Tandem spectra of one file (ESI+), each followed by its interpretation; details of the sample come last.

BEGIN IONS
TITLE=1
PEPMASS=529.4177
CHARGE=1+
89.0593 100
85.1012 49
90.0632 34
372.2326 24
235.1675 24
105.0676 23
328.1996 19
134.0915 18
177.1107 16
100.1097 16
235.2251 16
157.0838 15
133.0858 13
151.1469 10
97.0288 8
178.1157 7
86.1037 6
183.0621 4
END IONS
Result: Likely formula C26H54O9 ([M+NH4]+, ion C26H58NO9+). What was isolated is the M+1 isotope of that ion. Estimated probability 0.79. RT 8.7 min.

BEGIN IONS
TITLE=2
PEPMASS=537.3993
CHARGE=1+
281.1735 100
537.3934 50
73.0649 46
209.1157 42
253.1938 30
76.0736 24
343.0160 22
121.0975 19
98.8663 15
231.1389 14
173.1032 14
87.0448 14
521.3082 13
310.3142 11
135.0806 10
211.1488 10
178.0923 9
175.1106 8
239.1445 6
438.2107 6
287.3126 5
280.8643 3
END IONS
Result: Tentative composition C35H53O4+. Estimated probability 0.71. RT 8.7 min.
Assigned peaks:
73.0649: C4H9O+
87.0448: C4H7O2+
135.0806: C9H11O+
175.1106: C12H15O+
209.1157: C12H17O3+
211.1488: C16H19+
231.1389: C15H19O2+
253.1938: C19H25+
281.1735: C16H25O4+
537.3934: C35H53O4+ (precursor)

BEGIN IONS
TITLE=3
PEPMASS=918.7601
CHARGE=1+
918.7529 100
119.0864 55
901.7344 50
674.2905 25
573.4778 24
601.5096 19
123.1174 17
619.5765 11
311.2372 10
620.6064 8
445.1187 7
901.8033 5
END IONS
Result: Tentative composition C59H100NO6+. Class: Glycerolipids. Estimated probability 0.75. RT 8.9 min.
Assigned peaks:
119.0864: C9H11+
123.1174: C9H15+
311.2372: C22H31O+
573.4778: C36H63NO4+•
601.5096: C38H67NO4+•
619.5765: C44H75O+
918.7529: C59H100NO6+ (precursor)

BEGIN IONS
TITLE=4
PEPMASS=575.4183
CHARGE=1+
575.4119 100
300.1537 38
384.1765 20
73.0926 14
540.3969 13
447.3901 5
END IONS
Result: Likely formula C29H60O9 ([M+Na]+, ion C29H60NaO9+). Another ion of the same compound would help confirm this. Estimated probability 0.77. RT 9.3 min.

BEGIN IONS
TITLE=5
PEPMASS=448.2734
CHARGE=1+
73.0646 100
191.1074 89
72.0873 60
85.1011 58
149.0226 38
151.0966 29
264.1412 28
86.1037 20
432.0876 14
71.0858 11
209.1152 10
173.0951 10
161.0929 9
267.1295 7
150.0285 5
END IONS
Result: Small ions: 85.1011 C6H13+, 71.0858 C5H11+. No formula scored well. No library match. RT 9.3 min.

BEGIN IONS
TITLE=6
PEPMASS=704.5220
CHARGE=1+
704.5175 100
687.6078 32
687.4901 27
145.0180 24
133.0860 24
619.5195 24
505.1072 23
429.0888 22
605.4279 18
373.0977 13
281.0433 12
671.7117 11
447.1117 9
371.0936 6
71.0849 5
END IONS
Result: Losses from the precursor: NH3 to 687.4901. Small ions: 71.0849 C5H11+. No formula scored well. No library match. RT 9.3 min.

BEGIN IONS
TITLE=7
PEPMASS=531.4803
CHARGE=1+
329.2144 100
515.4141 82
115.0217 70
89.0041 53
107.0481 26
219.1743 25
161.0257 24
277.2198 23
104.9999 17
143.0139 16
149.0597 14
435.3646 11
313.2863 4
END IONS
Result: Tentative composition C35H63O3+. Another ion of the same compound would help confirm this. Much of the strong signal is not assigned to this ion. RT 9.7 min.

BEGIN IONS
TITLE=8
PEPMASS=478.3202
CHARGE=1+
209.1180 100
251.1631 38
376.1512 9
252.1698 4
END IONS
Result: Tentative composition C27H44NO6+. Estimated probability 0.85. RT 9.8 min.
Assigned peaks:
209.1180: C12H17O3+
251.1631: C15H23O3+

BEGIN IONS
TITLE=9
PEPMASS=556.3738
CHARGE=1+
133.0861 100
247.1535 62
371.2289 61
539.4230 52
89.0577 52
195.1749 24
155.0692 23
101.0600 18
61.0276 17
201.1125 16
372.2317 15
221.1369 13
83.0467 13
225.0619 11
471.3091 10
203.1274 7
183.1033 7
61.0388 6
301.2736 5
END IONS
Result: Small ions: 101.0600 C5H9O2+, 61.0276 C2H5O2+. No formula scored well. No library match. RT 10.1 min.

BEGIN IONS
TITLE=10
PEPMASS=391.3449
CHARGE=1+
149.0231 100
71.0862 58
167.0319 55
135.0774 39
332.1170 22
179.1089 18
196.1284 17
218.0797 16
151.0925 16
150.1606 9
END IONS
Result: Tentative composition C22H47O5+. The call may need more than this one scan. RT 10.2 min.

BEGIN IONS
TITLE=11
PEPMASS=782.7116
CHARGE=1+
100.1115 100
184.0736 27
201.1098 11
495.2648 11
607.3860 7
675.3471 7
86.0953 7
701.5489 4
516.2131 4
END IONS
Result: Small ions: 100.1115 C6H14N+, 86.0953 C5H12N+. No formula scored well. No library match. RT 10.4 min.

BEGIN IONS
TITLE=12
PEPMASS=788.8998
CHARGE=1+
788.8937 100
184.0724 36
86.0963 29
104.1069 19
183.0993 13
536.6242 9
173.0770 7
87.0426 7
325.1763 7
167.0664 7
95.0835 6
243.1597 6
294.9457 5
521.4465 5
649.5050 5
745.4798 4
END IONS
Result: Small ions: 104.1069 C5H14NO+, 86.0963 C5H12N+. No formula scored well. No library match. RT 10.4 min.

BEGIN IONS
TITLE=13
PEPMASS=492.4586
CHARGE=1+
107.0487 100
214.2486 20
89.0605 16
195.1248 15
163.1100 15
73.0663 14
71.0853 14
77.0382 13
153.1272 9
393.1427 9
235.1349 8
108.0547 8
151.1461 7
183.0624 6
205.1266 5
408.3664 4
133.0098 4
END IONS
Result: Small ions: 89.0605 C4H9O2+, 77.0382 C6H5+, 71.0853 C5H11+. No formula scored well. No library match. RT 10.4 min.

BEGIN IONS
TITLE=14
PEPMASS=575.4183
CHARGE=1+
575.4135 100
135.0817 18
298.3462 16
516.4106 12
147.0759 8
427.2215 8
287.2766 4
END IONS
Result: Tentative composition C29H60NaO9+. Another ion of the same compound would help confirm this. RT 10.6 min.

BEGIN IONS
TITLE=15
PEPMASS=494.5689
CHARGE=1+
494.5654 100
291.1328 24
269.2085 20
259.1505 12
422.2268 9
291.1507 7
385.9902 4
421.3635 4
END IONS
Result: Tentative composition C34H72N+. RT 11.0 min.

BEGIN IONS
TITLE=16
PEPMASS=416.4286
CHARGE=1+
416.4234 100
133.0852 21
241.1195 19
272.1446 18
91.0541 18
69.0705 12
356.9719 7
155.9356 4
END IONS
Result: Composition C29H54N+; not identified further. A better scan would help confirm this. RT 11.3 min.

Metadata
MS platform: 6560 Q-TOF LC/MS
Study design: Untargeted LC-HRMS lipidomics platform applied to zebrafish liver tissue.
Run details: run type: pooled QC
Data set: Lipidomics of zebrafish liver tissues
Keywords: lipidomics
